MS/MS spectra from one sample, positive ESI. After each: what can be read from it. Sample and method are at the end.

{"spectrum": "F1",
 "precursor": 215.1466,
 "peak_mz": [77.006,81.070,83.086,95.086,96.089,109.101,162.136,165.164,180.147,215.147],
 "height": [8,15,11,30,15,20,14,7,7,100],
 "assignment": ["C2H5OS+","C6H9+","C6H11+","C7H11+","","C8H13+","","C12H21+","","C12H23OS+ precursor"]}
ID: Likely formula C12H22OS ([M+H]+, ion C12H23OS+). Eluted at 8.7 min.
Ranked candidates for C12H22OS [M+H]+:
0.13 O=S=C1CCCCCCCCCCC1 (in silico)
0.87 none of these

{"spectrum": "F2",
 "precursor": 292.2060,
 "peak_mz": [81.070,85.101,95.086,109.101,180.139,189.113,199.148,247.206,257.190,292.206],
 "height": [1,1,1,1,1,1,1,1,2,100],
 "assignment": ["C6H9+","C6H13+","C7H11+","C8H13+","","","C15H19+","","","C21H26N+ precursor"]}
ID: Tentative composition C21H26N+. The call may need more than this one scan. Eluted at 8.7 min.

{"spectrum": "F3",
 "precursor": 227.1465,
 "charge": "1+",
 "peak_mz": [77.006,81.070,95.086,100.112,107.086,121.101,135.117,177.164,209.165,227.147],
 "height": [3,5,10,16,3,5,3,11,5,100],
 "assignment": ["C2H5OS+","C6H9+","C7H11+","","C8H11+","C9H13+","C10H15+","C13H21+","","C13H23OS+ precursor"]}
ID: Likely formula C13H22OS ([M+H]+, ion C13H23OS+). This scan alone may not settle the call. Eluted at 8.7 min.

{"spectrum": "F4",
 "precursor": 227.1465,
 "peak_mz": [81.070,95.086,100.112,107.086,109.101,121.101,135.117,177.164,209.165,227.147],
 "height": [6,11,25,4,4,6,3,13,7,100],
 "assignment": ["C6H9+","C7H11+","","C8H11+","C8H13+","C9H13+","C10H15+","C13H21+","","C13H23OS+ precursor"]}
ID: Likely formula C13H22OS ([M+H]+, ion C13H23OS+). This scan alone may not settle the call. Eluted at 8.8 min.

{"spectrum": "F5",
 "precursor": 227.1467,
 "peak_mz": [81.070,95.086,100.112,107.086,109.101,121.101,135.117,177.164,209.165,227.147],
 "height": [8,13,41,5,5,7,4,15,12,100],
 "assignment": ["C6H9+","C7H11+","","C8H11+","C8H13+","C9H13+","C10H15+","C13H21+","","C13H23OS+ precursor"]}
ID: Likely formula C13H22OS ([M+H]+, ion C13H23OS+). This scan alone may not settle the call. Eluted at 8.9 min.

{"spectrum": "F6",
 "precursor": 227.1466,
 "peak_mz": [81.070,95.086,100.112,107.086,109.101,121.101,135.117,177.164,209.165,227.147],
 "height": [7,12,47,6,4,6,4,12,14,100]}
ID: Composition C13H23OS+; not identified further. This scan alone may not settle the call. Eluted at 9.0 min.

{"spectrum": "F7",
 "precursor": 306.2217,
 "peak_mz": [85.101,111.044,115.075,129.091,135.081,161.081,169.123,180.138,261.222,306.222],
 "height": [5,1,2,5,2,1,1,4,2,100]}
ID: Fragments with one fitting formula: 129.091 C7H13O2+, 115.075 C6H11O2+, 85.101 C6H13+. Formula: undetermined. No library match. Eluted at 9.1 min.

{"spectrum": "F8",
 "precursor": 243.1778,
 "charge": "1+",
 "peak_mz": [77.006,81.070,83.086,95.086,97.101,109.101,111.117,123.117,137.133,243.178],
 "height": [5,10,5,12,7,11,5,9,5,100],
 "assignment": ["C2H5OS+","C6H9+","C6H11+","C7H11+","C7H13+","C8H13+","C8H15+","C9H15+","C10H17+","C14H27OS+ precursor"]}
ID: Likely formula C14H26OS ([M+H]+, ion C14H27OS+). Eluted at 9.9 min.

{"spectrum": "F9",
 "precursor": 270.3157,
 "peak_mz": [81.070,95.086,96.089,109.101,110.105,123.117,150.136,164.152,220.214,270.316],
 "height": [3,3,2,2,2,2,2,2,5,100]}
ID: Composition C18H40N+; not identified further. This scan alone may not settle the call. Eluted at 10.4 min.

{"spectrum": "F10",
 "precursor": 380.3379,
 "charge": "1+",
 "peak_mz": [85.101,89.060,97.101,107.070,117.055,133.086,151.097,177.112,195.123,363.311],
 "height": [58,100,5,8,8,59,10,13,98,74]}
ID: Precursor loses NH3 to 363.311. Fragments with one fitting formula: 151.097 C6H15O4+, 133.086 C6H13O3+, 117.055 C5H9O3+, 107.070 C4H11O3+, 89.060 C4H9O2+, 85.101 C6H13+. Often a marker: 133.086 (polyethylene glycol unit), 89.060 (polyethylene glycol unit); isomers are possible. Formula: undetermined. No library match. Eluted at 10.7 min.

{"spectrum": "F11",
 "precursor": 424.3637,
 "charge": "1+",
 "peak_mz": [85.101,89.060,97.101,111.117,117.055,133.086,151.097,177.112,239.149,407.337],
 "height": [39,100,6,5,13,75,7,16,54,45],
 "assignment": ["C6H13+","","C7H13+","C8H15+","C5H9O3+","","C6H15O4+","","C10H23O6+","C22H47O6+"]}
ID: [M+NH4]+ of C22H46O6; probably Laureth-5, CCCCCCCCCCCCOCCOCCOCCOCCOCCO or a near isomer. Eluted at 10.7 min.
Ranked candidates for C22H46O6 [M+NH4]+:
0.81 Laureth-5, CCCCCCCCCCCCOCCOCCOCCOCCOCCO
0.19 none of these

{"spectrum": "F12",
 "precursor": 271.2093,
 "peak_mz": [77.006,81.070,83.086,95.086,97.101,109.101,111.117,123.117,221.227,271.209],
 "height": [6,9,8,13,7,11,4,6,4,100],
 "assignment": ["C2H5OS+","C6H9+","C6H11+","C7H11+","C7H13+","C8H13+","C8H15+","C9H15+","C16H29+","C16H31OS+ precursor"]}
ID: Likely formula C16H30OS ([M+H]+, ion C16H31OS+). Eluted at 10.7 min.

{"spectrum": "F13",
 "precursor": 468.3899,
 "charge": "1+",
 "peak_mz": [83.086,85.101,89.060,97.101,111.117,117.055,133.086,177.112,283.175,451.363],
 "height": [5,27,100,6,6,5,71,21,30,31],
 "assignment": ["C6H11+","C6H13+","","C7H13+","C8H15+","C5H9O3+","","","C12H27O7+","C24H51O7+"]}
ID: Likely formula C24H50O7 ([M+NH4]+, ion C24H54NO7+). Eluted at 10.7 min.
Ranked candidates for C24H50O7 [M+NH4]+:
0.38 Hexaethylene glycol monododecyl ether, CCCCCCCCCCCCOCCOCCOCCOCCOCCOCCO
0.05 CCCCCCCCCCC(C)OCCOCCOCCOCCOCCOCCO (in silico)
0.57 none of these

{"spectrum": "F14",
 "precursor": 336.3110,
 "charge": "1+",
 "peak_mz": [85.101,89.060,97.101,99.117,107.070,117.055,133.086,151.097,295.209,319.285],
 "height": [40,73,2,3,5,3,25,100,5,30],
 "assignment": ["C6H13+","","","","C4H11O3+","","","C6H15O4+","","C18H39O4+"]}
ID: [M+NH4]+ of C18H38O4; probably Triethylene Glycol Monododecyl Ether, CCCCCCCCCCCCOCCOCCOCCO or a near isomer. Eluted at 10.7 min.
Ranked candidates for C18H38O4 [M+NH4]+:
0.72 Triethylene Glycol Monododecyl Ether, CCCCCCCCCCCCOCCOCCOCCO
0.06 2-[2-[2-(10-methylundecoxy)ethoxy]ethoxy]ethanol, CC(C)CCCCCCCCCOCCOCCOCCO
0.05 2-[2-[2-(3-methylundecoxy)ethoxy]ethoxy]ethanol, CCCCCCCCC(C)CCOCCOCCOCCO
0.04 2-[2-[2-(9-methylundecoxy)ethoxy]ethoxy]ethanol, CCC(C)CCCCCCCCOCCOCCOCCO
0.03 2-[2-[2-(5-methylundecoxy)ethoxy]ethoxy]ethanol, CCCCCCC(C)CCCCOCCOCCOCCO
0.10 none of these

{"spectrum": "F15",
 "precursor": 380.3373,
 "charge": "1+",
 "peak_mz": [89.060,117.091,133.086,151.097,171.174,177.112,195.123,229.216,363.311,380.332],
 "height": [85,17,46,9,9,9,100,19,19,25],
 "assignment": ["","C6H13O2+","","C6H15O4+","C11H23O+","","C8H19O5+","","C20H43O5+",""]}
ID: [M+NH4]+ of C20H42O5; a weak lead is 3,6,9,12-Tetraoxatetracosan-1-ol, CCCCCCCCCCCCOCCOCCOCCOCCO or something close to it. Eluted at 10.9 min.
Ranked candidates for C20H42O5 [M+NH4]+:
0.67 3,6,9,12-Tetraoxatetracosan-1-ol, CCCCCCCCCCCCOCCOCCOCCOCCO
0.09 2-[2-[2-(2-dodecan-2-yloxyethoxy)ethoxy]ethoxy]ethanol, CCCCCCCCCCC(C)OCCOCCOCCOCCO
0.06 2-[2-[2-(2-dodecan-3-yloxyethoxy)ethoxy]ethoxy]ethanol, CCCCCCCCCC(CC)OCCOCCOCCOCCO
0.18 none of these

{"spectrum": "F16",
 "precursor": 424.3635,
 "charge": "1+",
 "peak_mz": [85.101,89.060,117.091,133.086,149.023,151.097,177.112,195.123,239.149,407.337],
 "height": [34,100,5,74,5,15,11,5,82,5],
 "assignment": ["C6H13+","","C6H13O2+","","","C6H15O4+","","C8H19O5+","C10H23O6+","C22H47O6+"]}
ID: [M+NH4]+ of C22H46O6; probably Laureth-5, CCCCCCCCCCCCOCCOCCOCCOCCOCCO or a near isomer. Eluted at 10.9 min.
Ranked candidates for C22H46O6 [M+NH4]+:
0.80 Laureth-5, CCCCCCCCCCCCOCCOCCOCCOCCOCCO
0.20 none of these

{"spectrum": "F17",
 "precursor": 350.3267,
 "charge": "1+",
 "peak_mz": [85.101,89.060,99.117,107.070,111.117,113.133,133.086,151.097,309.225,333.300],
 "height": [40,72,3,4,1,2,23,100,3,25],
 "assignment": ["C6H13+","","","C4H11O3+","","","","C6H15O4+","","C19H41O4+"]}
ID: [M+NH4]+ of C19H40O4; a weak lead is 2-[2-(2-tridecoxyethoxy)ethoxy]ethanol, CCCCCCCCCCCCCOCCOCCOCCO or something close to it. Eluted at 11.0 min.
Ranked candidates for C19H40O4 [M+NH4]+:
0.57 2-[2-(2-tridecoxyethoxy)ethoxy]ethanol, CCCCCCCCCCCCCOCCOCCOCCO
0.43 none of these

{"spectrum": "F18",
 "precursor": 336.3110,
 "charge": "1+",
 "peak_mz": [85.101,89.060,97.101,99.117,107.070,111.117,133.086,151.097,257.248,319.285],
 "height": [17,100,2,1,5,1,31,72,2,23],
 "assignment": ["C6H13+","","","","C4H11O3+","","","C6H15O4+","","C18H39O4+"]}
ID: [M+NH4]+ of C18H38O4; probably Triethylene Glycol Monododecyl Ether, CCCCCCCCCCCCOCCOCCOCCO or a near isomer. Eluted at 11.0 min.
Ranked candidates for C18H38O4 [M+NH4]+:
0.72 Triethylene Glycol Monododecyl Ether, CCCCCCCCCCCCOCCOCCOCCO
0.06 2-[2-[2-(10-methylundecoxy)ethoxy]ethoxy]ethanol, CC(C)CCCCCCCCCOCCOCCOCCO
0.05 2-[2-[2-(3-methylundecoxy)ethoxy]ethoxy]ethanol, CCCCCCCCC(C)CCOCCOCCOCCO
0.04 2-[2-[2-(9-methylundecoxy)ethoxy]ethoxy]ethanol, CCC(C)CCCCCCCCOCCOCCOCCO
0.03 2-[2-[2-(5-methylundecoxy)ethoxy]ethoxy]ethanol, CCCCCCC(C)CCCCOCCOCCOCCO
0.10 none of these

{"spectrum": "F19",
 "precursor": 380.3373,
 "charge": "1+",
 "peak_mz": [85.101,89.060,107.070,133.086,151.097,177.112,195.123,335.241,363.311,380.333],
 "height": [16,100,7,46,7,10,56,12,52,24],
 "assignment": ["C6H13+","","C4H11O3+","","C6H15O4+","","C8H19O5+","","C20H43O5+","C20H46NO5+ precursor"]}
ID: [M+NH4]+ of C20H42O5; probably 3,6,9,12-Tetraoxatetracosan-1-ol, CCCCCCCCCCCCOCCOCCOCCOCCO or a near isomer. Eluted at 11.0 min.
Ranked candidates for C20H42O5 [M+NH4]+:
0.83 3,6,9,12-Tetraoxatetracosan-1-ol, CCCCCCCCCCCCOCCOCCOCCOCCO
0.06 2-[2-[2-[2-(3-methylundecoxy)ethoxy]ethoxy]ethoxy]ethanol, CCCCCCCCC(C)CCOCCOCCOCCOCCO
0.11 none of these

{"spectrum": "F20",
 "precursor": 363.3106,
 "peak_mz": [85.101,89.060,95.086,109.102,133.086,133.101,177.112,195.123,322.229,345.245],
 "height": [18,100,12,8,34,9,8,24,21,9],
 "assignment": ["C6H13+","","C7H11+","C8H13+","","C10H13+","","C8H19O5+","",""]}
ID: [M+H]+ of C20H42O5; a weak lead is 3,6,9,12-Tetraoxatetracosan-1-ol, CCCCCCCCCCCCOCCOCCOCCOCCO or something close to it. Class: Organooxygen compounds. Eluted at 11.0 min.
Ranked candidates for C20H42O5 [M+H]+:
0.29 3,6,9,12-Tetraoxatetracosan-1-ol, CCCCCCCCCCCCOCCOCCOCCOCCO
0.03 2-[2-[2-[2-(3-methylundecoxy)ethoxy]ethoxy]ethoxy]ethanol, CCCCCCCCC(C)CCOCCOCCOCCOCCO
0.68 none of these

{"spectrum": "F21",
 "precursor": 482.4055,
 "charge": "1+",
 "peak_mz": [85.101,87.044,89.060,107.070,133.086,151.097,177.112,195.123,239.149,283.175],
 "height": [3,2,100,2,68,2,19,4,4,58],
 "assignment": ["","","","","","","","C8H19O5+","","C12H27O7+"]}
ID: Likely formula C25H52O7 ([M+NH4]+, ion C25H56NO7+). Class: Organooxygen compounds. Eluted at 11.1 min.
Ranked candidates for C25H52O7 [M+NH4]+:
0.27 CCCCCCCCCCCCCOCCOCCOCCOCCOCCOCCO
0.08 CCCCCCCCCCCC(C)OCCOCCOCCOCCOCCOCCO (in silico)
0.65 none of these

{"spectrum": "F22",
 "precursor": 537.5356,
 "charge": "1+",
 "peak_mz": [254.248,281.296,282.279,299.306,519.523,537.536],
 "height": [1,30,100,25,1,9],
 "assignment": ["","C18H37N2+","C18H36NO+","C18H39N2O+","","C34H69N2O2+ precursor"]}
ID: [M+H]+ of C34H68N2O2; probably N-[2-(hexadecanoylamino)ethyl]hexadecanamide, CCCCCCCCCCCCCCCC(=O)NCCNC(=O)CCCCCCCCCCCCCCC or a near isomer. Class: Fatty Acyls. Eluted at 11.2 min.
Ranked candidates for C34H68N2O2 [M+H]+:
0.73 N-[2-(hexadecanoylamino)ethyl]hexadecanamide, CCCCCCCCCCCCCCCC(=O)NCCNC(=O)CCCCCCCCCCCCCCC
0.04 2-hexyl-N-[2-(2-hexyldecanoylamino)ethyl]decanamide, CCCCCCCCC(CCCCCC)C(=O)NCCNC(=O)C(CCCCCC)CCCCCCCC
0.23 none of these

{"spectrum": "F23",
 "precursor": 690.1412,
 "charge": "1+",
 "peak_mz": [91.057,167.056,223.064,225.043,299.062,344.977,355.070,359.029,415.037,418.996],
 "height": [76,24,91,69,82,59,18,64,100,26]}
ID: Reads as siloxane background ion. Eluted at 11.2 min.

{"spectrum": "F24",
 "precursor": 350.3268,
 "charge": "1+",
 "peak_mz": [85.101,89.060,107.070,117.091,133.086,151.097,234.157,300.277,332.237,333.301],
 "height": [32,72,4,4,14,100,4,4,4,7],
 "assignment": ["C6H13+","","C4H11O3+","","","C6H15O4+","","","","C19H41O4+"]}
ID: [M+NH4]+ of C19H40O4; a weak lead is 2-[2-(2-tridecoxyethoxy)ethoxy]ethanol, CCCCCCCCCCCCCOCCOCCOCCO or something close to it. Eluted at 11.2 min.
Ranked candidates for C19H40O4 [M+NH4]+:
0.57 2-[2-(2-tridecoxyethoxy)ethoxy]ethanol, CCCCCCCCCCCCCOCCOCCOCCO
0.43 none of these

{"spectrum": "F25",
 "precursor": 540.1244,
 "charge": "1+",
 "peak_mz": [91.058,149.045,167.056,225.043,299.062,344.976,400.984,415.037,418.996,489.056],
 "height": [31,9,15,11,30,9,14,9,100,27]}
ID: Reads as siloxane background ion. Eluted at 11.2 min.

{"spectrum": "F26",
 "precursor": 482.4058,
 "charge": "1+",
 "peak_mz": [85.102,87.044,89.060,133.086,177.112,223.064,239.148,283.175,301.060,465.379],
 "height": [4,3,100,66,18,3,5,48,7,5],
 "assignment": ["","","","","","","C10H23O6+","C12H27O7+","","C25H53O7+"]}
ID: Likely formula C25H52O7 ([M+NH4]+, ion C25H56NO7+). Eluted at 11.2 min.
Ranked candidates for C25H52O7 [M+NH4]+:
0.28 CCCCCCCCCCCCCOCCOCCOCCOCCOCCOCCO
0.06 CCCCCCCCCCCC(C)OCCOCCOCCOCCOCCOCCO (in silico)
0.66 none of these

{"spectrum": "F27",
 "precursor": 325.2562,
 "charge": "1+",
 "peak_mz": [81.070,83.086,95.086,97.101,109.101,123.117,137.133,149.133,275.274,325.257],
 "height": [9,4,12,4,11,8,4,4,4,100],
 "assignment": ["C6H9+","C6H11+","C7H11+","C7H13+","C8H13+","C9H15+","C10H17+","C11H17+","C20H35+","C20H37OS+ precursor"]}
ID: Tentative composition C20H37OS+. Eluted at 11.3 min.

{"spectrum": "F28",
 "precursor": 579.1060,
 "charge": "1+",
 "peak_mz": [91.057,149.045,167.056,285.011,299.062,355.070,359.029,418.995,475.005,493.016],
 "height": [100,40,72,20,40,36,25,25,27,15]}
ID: Reads as siloxane background ion. Eluted at 11.3 min.

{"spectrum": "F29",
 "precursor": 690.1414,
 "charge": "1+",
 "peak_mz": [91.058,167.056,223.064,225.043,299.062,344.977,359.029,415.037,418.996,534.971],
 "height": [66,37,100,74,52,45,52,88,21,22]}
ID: Reads as siloxane background ion. Eluted at 11.3 min.

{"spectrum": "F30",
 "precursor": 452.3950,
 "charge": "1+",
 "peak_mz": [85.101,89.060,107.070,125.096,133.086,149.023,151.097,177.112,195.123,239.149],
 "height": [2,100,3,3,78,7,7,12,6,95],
 "assignment": ["","","","","","","C6H15O4+","","C8H19O5+","C10H23O6+"]}
ID: [M+NH4]+ of C24H50O6; probably CCCCCCCCCCCCCCOCCOCCOCCOCCOCCO or a near isomer. Eluted at 11.3 min.
Ranked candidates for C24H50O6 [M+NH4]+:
0.75 CCCCCCCCCCCCCCOCCOCCOCCOCCOCCO
0.25 none of these

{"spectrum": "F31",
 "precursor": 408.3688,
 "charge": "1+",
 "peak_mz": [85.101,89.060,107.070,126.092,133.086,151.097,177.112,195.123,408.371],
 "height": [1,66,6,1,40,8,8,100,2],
 "assignment": ["","","C4H11O3+","","","C6H15O4+","","C8H19O5+","C22H50NO5+ precursor"]}
ID: [M+NH4]+ of C22H46O5; a weak lead is 2-[2-[2-(2-tetradecoxyethoxy)ethoxy]ethoxy]ethanol, CCCCCCCCCCCCCCOCCOCCOCCOCCO or something close to it. Class: Organooxygen compounds. Eluted at 11.3 min.
Ranked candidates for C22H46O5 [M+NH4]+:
0.64 2-[2-[2-(2-tetradecoxyethoxy)ethoxy]ethoxy]ethanol, CCCCCCCCCCCCCCOCCOCCOCCOCCO
0.36 none of these

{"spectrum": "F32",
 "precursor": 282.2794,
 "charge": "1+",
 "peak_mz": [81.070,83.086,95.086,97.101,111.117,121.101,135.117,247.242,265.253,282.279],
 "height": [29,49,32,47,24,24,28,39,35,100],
 "assignment": ["C6H9+","C6H11+","C7H11+","C7H13+","C8H15+","C9H13+","C10H15+","C18H31+","C18H33O+","C18H36NO+ precursor"]}
ID: Tentatively the lipid FA 18:1 amide (C18H35NO, [M+H]+). Eluted at 11.3 min.

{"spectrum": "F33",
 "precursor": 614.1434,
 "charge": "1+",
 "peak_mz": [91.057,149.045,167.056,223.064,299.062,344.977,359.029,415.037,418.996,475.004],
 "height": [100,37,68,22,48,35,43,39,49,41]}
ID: Reads as siloxane background ion. Eluted at 11.4 min.

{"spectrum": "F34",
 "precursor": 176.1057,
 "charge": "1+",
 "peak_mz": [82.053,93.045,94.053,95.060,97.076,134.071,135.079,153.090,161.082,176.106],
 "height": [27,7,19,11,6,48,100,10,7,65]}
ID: Fragments with one fitting formula: 161.082 C8H9N4+, 134.071 C7H8N3+. Formula: undetermined. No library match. Eluted at 11.4 min.

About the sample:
Source given for the study: environmental samples
MS platform: Q Exactive
Preparation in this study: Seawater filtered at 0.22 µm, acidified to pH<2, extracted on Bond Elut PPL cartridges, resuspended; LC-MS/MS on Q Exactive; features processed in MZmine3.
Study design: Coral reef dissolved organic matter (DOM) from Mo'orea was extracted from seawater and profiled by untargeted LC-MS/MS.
Setting: coral reef, Mo'orea
Method: Q Exactive LC-MS/MS, PPL extract
Material: seawater DOM (PPL extract)
Title: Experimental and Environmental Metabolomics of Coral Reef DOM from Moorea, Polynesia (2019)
